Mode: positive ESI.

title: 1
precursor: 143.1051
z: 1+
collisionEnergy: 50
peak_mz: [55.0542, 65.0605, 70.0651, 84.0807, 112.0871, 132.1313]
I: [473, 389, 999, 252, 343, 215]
Small ions: 112.0871 C5H10N3+, 84.0807 C5H10N+, 70.0651 C4H8N+, 55.0542 C4H7+. It comes off at 13.5 min.

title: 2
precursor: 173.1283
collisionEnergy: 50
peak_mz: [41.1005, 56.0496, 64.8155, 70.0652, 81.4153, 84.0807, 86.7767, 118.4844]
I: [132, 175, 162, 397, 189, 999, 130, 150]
Likely formula C8H16N2O2 ([M+H]+, ion C8H17N2O2+). It comes off at 13.5 min.
Peak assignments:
84.0807 C5H10N+
70.0652 C4H8N+
56.0496 C3H6N+

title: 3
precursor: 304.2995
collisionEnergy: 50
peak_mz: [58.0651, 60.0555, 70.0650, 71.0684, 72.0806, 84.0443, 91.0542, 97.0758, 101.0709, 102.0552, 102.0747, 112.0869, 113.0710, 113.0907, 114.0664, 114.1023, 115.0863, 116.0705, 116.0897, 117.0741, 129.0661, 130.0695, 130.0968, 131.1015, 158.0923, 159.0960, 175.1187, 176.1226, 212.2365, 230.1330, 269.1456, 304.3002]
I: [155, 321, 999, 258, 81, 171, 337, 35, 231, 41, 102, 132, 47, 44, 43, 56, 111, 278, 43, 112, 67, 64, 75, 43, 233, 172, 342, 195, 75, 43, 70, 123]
[M]+ of C21H38N; probably Benzododecinium, CCCCCCCCCCCC[N+](C)(C)Cc1ccccc1 or a near isomer. Some main peaks are unassigned, so the spectrum may be mixed. The spectrum may be mixed. It comes off at 13.5 min.

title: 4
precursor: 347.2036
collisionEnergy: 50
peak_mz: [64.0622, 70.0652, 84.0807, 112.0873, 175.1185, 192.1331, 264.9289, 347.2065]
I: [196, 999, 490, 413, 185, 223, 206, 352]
Likely formula C13H26N6O5 ([M+H]+, ion C13H27N6O5+). This scan alone may not settle the call. It comes off at 13.5 min.
Peak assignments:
347.2065 precursor
175.1185 C6H15N4O2+
112.0873 C5H10N3+
84.0807 C5H10N+
70.0652 C4H8N+

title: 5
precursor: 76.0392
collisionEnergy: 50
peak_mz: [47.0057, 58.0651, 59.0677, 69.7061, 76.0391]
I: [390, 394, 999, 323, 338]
Tentative composition C2H6NO2+. Some main peaks are unassigned, so the spectrum may be mixed. It comes off at 13.5 min.

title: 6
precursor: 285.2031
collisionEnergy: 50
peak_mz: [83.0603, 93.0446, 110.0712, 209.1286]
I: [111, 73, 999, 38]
Candidate ion formulas, none certain: C12H25N6O2+ (86% of fragment height). If right, neutral C12H24N6O2, [M+H]+. Assuming C12H25N6O2+: assigned ions: 110.0712 C5H8N3+, 93.0446 C5H5N2+, 83.0603 C4H7N2+. The spectrum may be mixed. It comes off at 13.5 min.

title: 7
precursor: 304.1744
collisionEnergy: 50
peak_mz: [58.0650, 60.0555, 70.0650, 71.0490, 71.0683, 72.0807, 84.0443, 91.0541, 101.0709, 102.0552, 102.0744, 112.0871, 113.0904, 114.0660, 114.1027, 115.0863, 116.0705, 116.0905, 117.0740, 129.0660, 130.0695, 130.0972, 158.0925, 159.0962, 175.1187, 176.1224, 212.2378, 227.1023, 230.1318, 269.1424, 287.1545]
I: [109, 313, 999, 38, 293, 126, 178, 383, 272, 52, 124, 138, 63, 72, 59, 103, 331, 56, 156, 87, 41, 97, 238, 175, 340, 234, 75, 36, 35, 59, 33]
Small ions: 158.0925 C6H12N3O2+, 130.0972 C5H12N3O+, 129.0660 C5H9N2O2+, 116.0705 C5H10NO2+, 115.0863 C5H11N2O+, 114.1027 C5H12N3+, 114.0660 C4H8N3O+, 112.0871 C5H10N3+, 102.0552 C4H8NO2+, 101.0709 C4H9N2O+, 91.0541 C7H7+, 84.0443 C4H6NO+, 72.0807 C4H10N+, 70.0650 C4H8N+, 58.0650 C3H8N+. The spectrum may be mixed. It comes off at 13.5 min.

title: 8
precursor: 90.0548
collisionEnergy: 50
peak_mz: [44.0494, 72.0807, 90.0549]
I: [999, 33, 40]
Tentatively Alanine, CC(N)C(=O)O (C3H7NO2, [M+H]+). It comes off at 13.5 min.
Peak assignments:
90.0549 precursor
44.0494 C2H6N+
Chance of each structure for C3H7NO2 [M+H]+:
51% Alanine, CC(N)C(=O)O
13% Sarcosine, CNCC(=O)O
36% something else

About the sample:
Sample origin: Escherichia coli
MS platform: Thermo Orbitrap Exploris 240
Run details: strain: clinical isolate; material: culture supernatant; dose: 4x MIC; time: 2 h
Project: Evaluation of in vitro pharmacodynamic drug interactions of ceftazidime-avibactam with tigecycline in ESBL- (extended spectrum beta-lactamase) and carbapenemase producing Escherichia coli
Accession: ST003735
